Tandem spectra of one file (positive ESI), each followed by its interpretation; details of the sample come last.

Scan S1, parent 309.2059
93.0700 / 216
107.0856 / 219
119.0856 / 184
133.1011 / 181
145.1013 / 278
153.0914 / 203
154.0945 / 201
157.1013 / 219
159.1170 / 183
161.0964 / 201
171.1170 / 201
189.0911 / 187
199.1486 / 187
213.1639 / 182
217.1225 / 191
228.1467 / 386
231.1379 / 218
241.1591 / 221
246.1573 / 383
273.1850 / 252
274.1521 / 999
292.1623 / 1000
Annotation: Small ions: 159.1170 C12H15+, 153.0914 C9H13O2+, 145.1013 C11H13+, 133.1011 C10H13+, 119.0856 C9H11+, 107.0856 C8H11+, 93.0700 C7H9+. Formula: undetermined. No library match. Observed at 7.6 min.

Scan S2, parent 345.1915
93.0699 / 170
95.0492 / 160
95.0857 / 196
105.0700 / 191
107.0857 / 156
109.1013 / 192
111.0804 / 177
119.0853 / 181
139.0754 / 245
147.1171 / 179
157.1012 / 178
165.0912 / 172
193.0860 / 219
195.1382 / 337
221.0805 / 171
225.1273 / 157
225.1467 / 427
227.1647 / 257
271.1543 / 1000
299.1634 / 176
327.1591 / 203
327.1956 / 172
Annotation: Small ions: 165.0912 C10H13O2+, 147.1171 C11H15+, 119.0853 C9H11+, 111.0804 C7H11O+, 109.1013 C8H13+, 107.0857 C8H11+, 105.0700 C8H9+, 95.0857 C7H11+, 95.0492 C6H7O+, 93.0699 C7H9+. Formula: undetermined. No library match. Observed at 7.9 min.

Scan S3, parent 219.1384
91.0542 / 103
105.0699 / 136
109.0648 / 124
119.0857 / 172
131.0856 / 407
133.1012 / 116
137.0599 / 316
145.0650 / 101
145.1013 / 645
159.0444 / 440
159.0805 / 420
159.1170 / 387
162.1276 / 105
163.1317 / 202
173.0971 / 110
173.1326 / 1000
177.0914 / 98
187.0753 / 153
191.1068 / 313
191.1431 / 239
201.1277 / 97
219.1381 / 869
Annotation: Small ions: 173.1326 C13H17+, 162.1276 C11H16N+, 159.1170 C12H15+, 145.1013 C11H13+, 137.0599 C8H9O2+, 133.1012 C10H13+, 131.0856 C10H11+, 119.0857 C9H11+, 109.0648 C7H9O+, 105.0699 C8H9+, 91.0542 C7H7+. Formula: undetermined. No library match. Observed at 7.4 min.

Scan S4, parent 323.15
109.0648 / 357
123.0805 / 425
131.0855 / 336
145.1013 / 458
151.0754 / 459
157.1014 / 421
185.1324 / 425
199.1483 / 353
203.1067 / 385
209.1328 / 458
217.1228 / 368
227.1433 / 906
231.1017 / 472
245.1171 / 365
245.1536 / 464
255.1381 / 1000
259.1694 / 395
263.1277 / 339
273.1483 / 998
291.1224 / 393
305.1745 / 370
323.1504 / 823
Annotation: Small ions: 157.1014 C12H13+, 145.1013 C11H13+, 131.0855 C10H11+, 123.0805 C8H11O+, 109.0648 C7H9O+. Formula: undetermined. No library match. Observed at 7.6 min.

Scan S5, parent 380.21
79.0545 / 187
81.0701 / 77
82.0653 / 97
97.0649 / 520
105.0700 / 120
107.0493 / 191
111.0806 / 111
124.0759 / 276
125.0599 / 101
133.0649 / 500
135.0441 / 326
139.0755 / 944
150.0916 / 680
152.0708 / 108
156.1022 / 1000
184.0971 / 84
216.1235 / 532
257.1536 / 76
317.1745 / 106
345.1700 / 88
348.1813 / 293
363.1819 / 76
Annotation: Small ions: 156.1022 C8H14NO2+, 152.0708 C8H10NO2+, 150.0916 C9H12NO+, 125.0599 C7H9O2+, 124.0759 C7H10NO+, 111.0806 C7H11O+, 107.0493 C7H7O+, 105.0700 C8H9+, 97.0649 C6H9O+, 82.0653 C5H8N+, 81.0701 C6H9+, 79.0545 C6H7+. Formula: undetermined. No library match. Observed at 8.2 min.

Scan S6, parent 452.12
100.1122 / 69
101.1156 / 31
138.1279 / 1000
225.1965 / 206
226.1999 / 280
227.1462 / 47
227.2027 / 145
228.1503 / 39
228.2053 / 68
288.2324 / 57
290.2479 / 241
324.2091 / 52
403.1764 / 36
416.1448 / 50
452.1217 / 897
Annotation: Small ions: 138.1279 C9H16N+, 100.1122 C6H14N+. Formula: undetermined. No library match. Observed at 8.5 min.

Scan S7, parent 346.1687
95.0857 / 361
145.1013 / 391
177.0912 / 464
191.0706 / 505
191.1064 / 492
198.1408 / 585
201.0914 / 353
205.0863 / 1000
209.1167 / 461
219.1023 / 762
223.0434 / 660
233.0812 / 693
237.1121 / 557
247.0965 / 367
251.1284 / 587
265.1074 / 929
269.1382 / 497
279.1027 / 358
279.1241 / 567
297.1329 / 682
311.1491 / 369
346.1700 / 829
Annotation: Small ions: 145.1013 C11H13+, 95.0857 C7H11+. Formula: undetermined. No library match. Observed at 7.7 min.

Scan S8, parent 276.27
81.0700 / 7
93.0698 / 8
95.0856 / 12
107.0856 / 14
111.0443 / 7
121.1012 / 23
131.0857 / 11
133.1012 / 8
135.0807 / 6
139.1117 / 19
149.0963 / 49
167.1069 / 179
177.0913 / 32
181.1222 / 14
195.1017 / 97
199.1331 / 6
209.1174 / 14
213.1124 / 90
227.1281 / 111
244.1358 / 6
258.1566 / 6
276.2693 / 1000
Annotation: Small ions: 121.1012 C9H13+, 107.0856 C8H11+, 95.0856 C7H11+. Formula: undetermined. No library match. Observed at 8.2 min.

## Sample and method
Source given for the study: environmental samples
Mass spectrometer: Q Exactive
Preparation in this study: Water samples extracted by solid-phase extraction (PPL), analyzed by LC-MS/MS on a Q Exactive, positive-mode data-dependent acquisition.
Setting: coral reef, Moorea
Material: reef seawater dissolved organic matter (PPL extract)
Extract: solid-phase extraction (PPL)
Dataset: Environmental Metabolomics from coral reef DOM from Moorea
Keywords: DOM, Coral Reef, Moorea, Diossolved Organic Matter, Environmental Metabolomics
